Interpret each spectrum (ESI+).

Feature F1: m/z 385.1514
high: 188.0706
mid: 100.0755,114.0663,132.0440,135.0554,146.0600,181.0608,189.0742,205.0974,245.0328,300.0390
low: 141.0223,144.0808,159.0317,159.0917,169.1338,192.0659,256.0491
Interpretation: By mass alone: 114.0663 C4H8N3O+, 100.0755 C5H10NO+. Formula: undetermined. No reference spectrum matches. Eluted at 0.9 min.

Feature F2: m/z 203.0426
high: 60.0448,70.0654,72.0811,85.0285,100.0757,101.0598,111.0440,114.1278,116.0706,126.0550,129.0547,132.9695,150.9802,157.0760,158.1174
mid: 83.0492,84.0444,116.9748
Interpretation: Tentative composition C8H8N2NaO3+. Another ion of the same compound would help confirm this. Eluted at 0.9 min.

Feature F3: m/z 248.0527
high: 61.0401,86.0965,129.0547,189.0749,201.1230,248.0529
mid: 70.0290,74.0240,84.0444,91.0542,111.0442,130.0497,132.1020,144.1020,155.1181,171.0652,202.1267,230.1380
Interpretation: The ion is C10H11NNaO5+. Another ion of the same compound would help confirm this. Some main peaks are unassigned, so the spectrum may be mixed. Eluted at 0.9 min.

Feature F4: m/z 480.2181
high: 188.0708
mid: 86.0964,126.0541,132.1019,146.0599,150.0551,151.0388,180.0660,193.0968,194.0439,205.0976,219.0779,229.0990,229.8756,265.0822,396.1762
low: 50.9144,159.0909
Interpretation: By mass alone: 132.1019 C6H14NO2+, 86.0964 C5H12N+. Formula: undetermined. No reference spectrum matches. Eluted at 0.9 min.

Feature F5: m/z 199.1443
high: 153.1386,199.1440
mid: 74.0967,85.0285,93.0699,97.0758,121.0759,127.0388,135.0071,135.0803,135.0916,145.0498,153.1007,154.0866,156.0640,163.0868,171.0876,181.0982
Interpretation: Losses from the precursor: C2H7N to 154.0866, CH2O2 to 153.1386. By mass alone: 154.0866 C8H12NO2+, 153.1386 C9H17N2+, 97.0758 C5H9N2+, 93.0699 C7H9+, 85.0285 C4H5O2+, 74.0967 C4H12N+. Formula: undetermined. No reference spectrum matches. Eluted at 0.9 min.

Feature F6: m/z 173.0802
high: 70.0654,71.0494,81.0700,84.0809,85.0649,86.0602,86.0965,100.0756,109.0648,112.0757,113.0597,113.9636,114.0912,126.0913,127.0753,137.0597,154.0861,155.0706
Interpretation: Losses from the precursor: H2O to 155.0706, 2 H2O to 137.0597, CH2O2 to 127.0753, CH2O2 + H2O to 109.0648. By mass alone: 155.0706 C8H11O3+, 127.0753 C7H11O2+, 113.0597 C6H9O2+, 112.0757 C6H10NO+, 109.0648 C7H9O+, 100.0756 C5H10NO+, 85.0649 C5H9O+, 81.0700 C6H9+, 71.0494 C4H7O+, 70.0654 C4H8N+. Formula: undetermined. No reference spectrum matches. Eluted at 0.9 min.

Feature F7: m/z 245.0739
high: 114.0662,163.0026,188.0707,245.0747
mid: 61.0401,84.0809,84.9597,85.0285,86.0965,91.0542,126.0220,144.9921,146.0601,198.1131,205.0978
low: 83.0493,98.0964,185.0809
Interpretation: The ion is C7H14N2NaO6+. Another ion of the same compound would help confirm this. Eluted at 0.9 min.

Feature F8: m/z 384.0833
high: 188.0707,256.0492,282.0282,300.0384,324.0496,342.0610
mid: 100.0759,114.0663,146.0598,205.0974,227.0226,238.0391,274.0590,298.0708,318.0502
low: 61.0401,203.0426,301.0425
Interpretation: By mass alone: 114.0663 C4H8N3O+, 100.0759 C5H10NO+. Formula candidates: C10H20N5O7P2+ (score 0.11, explains 98%). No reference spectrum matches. Eluted at 1.0 min.

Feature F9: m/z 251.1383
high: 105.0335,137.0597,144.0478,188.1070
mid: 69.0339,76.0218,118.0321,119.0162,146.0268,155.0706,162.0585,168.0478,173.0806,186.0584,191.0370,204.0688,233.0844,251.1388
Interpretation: [M+H]+ of C13H18N2O3, probably 2-amino-6-(phenylformamido)hexanoic acid, NC(CCCCNC(=O)c1ccccc1)C(=O)O. Class: Carboxylic acids and derivatives. Eluted at 1.0 min.
Assigned peaks: 251.1388 precursor; 188.1070 C12H14NO+ (CH5NO2 lost); 155.0706 C8H11O3+ (C5H8N2 lost); 137.0597 C8H9O2+; 105.0335 C7H5O+ benzoyl; 69.0339 C4H5O+
Candidates for C13H18N2O3 [M+H]+, with the chance of each: 0.72 2-amino-6-(phenylformamido)hexanoic acid, NC(CCCCNC(=O)c1ccccc1)C(=O)O; 0.05 6-amino-2-benzamidohexanoic acid, NCCCCC(NC(=O)c1ccccc1)C(=O)O; 0.23 none of these

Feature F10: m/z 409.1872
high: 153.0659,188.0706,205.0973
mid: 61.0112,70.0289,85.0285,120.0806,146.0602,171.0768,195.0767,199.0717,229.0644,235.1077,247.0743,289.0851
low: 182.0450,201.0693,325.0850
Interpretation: Likely formula C22H24N4O4 ([M+H]+, ion C22H25N4O4+). Eluted at 1.0 min.
Assigned peaks: 289.0851 C19H13O3+; 235.1077 C12H15N2O3+; 229.0644 C17H9O+; 205.0973 C11H13N2O2+; 199.0717 C8H11N2O4+; 195.0767 C9H11N2O3+; 188.0706 C11H10NO2+; 171.0768 C7H11N2O3+; 153.0659 C7H9N2O2+; 146.0602 C9H8NO+; 120.0806 C8H10N+; 85.0285 C4H5O2+; 70.0289 C3H4NO+

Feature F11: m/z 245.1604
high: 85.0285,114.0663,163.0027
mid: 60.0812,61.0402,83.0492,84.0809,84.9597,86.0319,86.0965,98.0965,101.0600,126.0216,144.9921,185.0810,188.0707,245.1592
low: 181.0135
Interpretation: By mass alone: 114.0663 C4H8N3O+, 98.0965 C6H12N+, 86.0965 C5H12N+, 84.0809 C5H10N+, 60.0812 C3H10N+. Formula: undetermined. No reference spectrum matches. Eluted at 1.0 min.

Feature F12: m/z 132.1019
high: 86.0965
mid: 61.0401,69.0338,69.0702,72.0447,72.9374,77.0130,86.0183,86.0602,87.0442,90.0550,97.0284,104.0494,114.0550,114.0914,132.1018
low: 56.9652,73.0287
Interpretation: Likely formula C6H13NO2 ([M+H]+, ion C6H14NO2+). Eluted at 1.0 min.
Assigned peaks: 132.1018 precursor; 114.0914 C6H12NO+ (H2O lost); 90.0550 C3H8NO2+ (C3H6 lost); 87.0442 C4H7O2+ (C2H7N lost); 86.0965 C5H12N+ (CH2O2 lost); 86.0602 C4H8NO+ (C2H6O lost); 73.0287 C3H5O2+ (C3H9N lost); 72.0447 C3H6NO+ (C3H8O lost); 69.0702 C5H9+ (CH5NO2 lost); 69.0338 C4H5O+ (C2H9NO lost)

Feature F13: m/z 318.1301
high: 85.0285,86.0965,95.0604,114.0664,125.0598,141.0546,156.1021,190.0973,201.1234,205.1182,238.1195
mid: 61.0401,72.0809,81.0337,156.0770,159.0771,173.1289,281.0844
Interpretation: Tentative composition C15H21NNaO5+. Another ion of the same compound would help confirm this. Eluted at 1.0 min.
Assigned peaks: 238.1195 C14H17NNaO+ (CH4O4 lost); 159.0771 C9H12NaO+; 156.1021 C8H14NO2+; 141.0546 C7H9O3+; 125.0598 C7H9O2+; 86.0965 C5H12N+; 85.0285 C4H5O2+; 81.0337 C5H5O+; 72.0809 C4H10N+

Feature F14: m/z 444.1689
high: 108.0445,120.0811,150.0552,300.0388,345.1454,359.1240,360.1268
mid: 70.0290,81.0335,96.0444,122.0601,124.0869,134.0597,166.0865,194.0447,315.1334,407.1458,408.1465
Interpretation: By mass alone: 124.0869 C6H10N3+, 122.0601 C7H8NO+, 120.0811 C8H10N+, 108.0445 C6H6NO+, 96.0444 C5H6NO+, 81.0335 C5H5O+, 70.0290 C3H4NO+. Formula: undetermined. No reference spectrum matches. Eluted at 1.0 min.

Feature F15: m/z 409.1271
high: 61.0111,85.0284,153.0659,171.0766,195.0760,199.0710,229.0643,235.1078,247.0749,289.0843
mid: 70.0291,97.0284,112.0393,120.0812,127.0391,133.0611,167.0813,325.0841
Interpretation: Losses from the precursor: C6H10O5 to 247.0749, C6H12O6 to 229.0643. Formula candidates: C15H25N2O9S+ (score 0.78, explains 97%). If right, neutral C15H24N2O9S, [M+H]+. Under C15H25N2O9S+: peaks explained: 325.0841 C14H17N2O5S+, 289.0843 C11H17N2O5S+, 247.0749 C9H15N2O4S+, 235.1078 C12H15N2O3+, 229.0643 C9H13N2O3S+, 199.0710 C8H11N2O4+, 195.0760 C9H11N2O3+, 171.0766 C7H11N2O3+, 167.0813 C8H11N2O2+, 153.0659 C7H9N2O2+, 133.0611 C4H9N2O3+, 127.0391 C6H7O3+, 120.0812 C8H10N+, 112.0393 C5H6NO2+, 97.0284 C5H5O2+, 85.0284 C4H5O2+, 70.0291 C3H4NO+, 61.0111 C2H5S+. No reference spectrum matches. Eluted at 1.1 min.

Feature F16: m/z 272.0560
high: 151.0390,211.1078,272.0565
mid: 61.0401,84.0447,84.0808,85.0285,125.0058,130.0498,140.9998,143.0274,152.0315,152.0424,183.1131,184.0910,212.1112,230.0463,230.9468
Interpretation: Likely formula C9H15NO5S ([M+Na]+, ion C9H15NNaO5S+). Eluted at 1.1 min.
Assigned peaks: 272.0565 precursor; 230.0463 C7H13NNaO4S+ (C2H2O lost); 152.0315 C5H7NNaO3+; 151.0390 C8H7O3+; 140.9998 C6H5O2S+; 130.0498 C5H8NO3+; 125.0058 C6H5OS+; 85.0285 C4H5O2+; 84.0808 C5H10N+; 84.0447 C4H6NO+

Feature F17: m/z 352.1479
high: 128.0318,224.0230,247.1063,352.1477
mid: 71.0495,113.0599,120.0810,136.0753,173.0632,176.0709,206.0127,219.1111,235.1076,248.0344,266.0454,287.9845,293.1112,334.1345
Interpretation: Likely formula C14H23N3O6 ([M+Na]+, ion C14H23N3NaO6+). Eluted at 1.1 min.
Assigned peaks: 352.1477 precursor; 293.1112 C12H18N2NaO5+ (C2H5NO lost); 247.1063 C11H16N2NaO3+; 235.1076 C12H15N2O3+; 219.1111 C10H16N2NaO2+; 176.0709 C10H10NO2+; 136.0753 C8H10NO+; 128.0318 C3H7NNaO3+; 120.0810 C8H10N+; 113.0599 C6H9O2+; 71.0495 C4H7O+

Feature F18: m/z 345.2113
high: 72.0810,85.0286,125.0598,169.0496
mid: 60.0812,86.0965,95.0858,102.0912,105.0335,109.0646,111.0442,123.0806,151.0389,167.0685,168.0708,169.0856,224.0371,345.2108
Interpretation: By mass alone: 125.0598 C7H9O2+, 123.0806 C8H11O+, 111.0442 C6H7O2+, 109.0646 C7H9O+, 102.0912 C5H12NO+, 95.0858 C7H11+, 86.0965 C5H12N+, 85.0286 C4H5O2+, 72.0810 C4H10N+, 60.0812 C3H10N+. Formula: undetermined. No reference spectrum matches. Eluted at 1.1 min.

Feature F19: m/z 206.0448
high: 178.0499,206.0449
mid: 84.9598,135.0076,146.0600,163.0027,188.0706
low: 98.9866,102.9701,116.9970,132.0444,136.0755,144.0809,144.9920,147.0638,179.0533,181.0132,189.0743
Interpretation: [M+H]+ of C10H7NO4, probably xanthurenic acid, O=C(O)c1cc(O)c2cccc(O)c2n1. Class: Quinolines and derivatives. Eluted at 1.1 min.
Assigned peaks: 206.0449 precursor; 178.0499 C9H8NO3+ (CO lost)
Candidates for C10H7NO4 [M+H]+, with the chance of each: 0.73 xanthurenic acid, O=C(O)c1cc(O)c2cccc(O)c2n1; 0.27 none of these

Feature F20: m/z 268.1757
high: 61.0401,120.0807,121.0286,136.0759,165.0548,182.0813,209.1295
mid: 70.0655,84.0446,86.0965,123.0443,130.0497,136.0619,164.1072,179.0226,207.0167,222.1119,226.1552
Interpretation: By mass alone: 136.0619 C5H6N5+, 86.0965 C5H12N+. Formula: undetermined. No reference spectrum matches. Eluted at 1.1 min.

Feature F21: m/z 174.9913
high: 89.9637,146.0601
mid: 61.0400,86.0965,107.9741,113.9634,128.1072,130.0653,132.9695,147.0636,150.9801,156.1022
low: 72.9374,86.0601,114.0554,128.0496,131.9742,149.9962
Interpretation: Likely inorganic or metal-containing ion. This scan alone may not settle the call. Eluted at 1.1 min.

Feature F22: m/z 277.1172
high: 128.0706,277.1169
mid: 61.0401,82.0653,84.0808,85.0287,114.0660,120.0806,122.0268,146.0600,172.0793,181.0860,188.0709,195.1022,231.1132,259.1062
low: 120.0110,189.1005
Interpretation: Tentative composition C14H17N2O4+. Eluted at 1.1 min.
Assigned peaks: 277.1169 precursor; 231.1132 C13H15N2O2+ (CH2O2 lost); 195.1022 C11H15O3+ (C3H2N2O lost); 188.0709 C11H10NO2+ (C3H7NO2 lost); 181.0860 C10H13O3+ (C4H4N2O lost); 146.0600 C9H8NO+; 128.0706 C6H10NO2+; 120.0806 C8H10N+; 85.0287 C4H5O2+; 84.0808 C5H10N+; 82.0653 C5H8N+

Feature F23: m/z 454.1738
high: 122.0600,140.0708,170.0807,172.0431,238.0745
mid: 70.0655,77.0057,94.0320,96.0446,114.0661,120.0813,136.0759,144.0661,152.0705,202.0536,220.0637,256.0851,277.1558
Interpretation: By mass alone: 152.0705 C8H10NO2+, 144.0661 C6H10NO3+, 140.0708 C7H10NO2+, 136.0759 C8H10NO+, 122.0600 C7H8NO+, 120.0813 C8H10N+, 114.0661 C4H8N3O+, 96.0446 C5H6NO+, 70.0655 C4H8N+. Formula: undetermined. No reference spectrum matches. Eluted at 1.1 min.

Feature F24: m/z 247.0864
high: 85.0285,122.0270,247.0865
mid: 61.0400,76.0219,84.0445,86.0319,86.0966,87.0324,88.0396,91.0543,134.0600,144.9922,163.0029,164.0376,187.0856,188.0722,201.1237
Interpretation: Tentative composition C16H11N2O+. Another ion of the same compound would help confirm this. Eluted at 1.1 min.

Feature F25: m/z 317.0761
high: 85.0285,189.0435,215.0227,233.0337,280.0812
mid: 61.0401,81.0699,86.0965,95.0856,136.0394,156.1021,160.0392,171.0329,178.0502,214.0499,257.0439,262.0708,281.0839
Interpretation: By mass alone: 95.0856 C7H11+, 86.0965 C5H12N+, 85.0285 C4H5O2+, 81.0699 C6H9+. Formula: undetermined. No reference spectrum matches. Eluted at 1.2 min.

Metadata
Sample origin: Homo sapiens
Acquired on: Q Exactive
Study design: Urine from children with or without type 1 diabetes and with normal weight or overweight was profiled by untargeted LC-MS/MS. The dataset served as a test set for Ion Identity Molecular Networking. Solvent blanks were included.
Material: urine
Method: C18 RP-UHPLC, positive mode, Q Exactive
Study: IIN - Seed Urine Data
Accession: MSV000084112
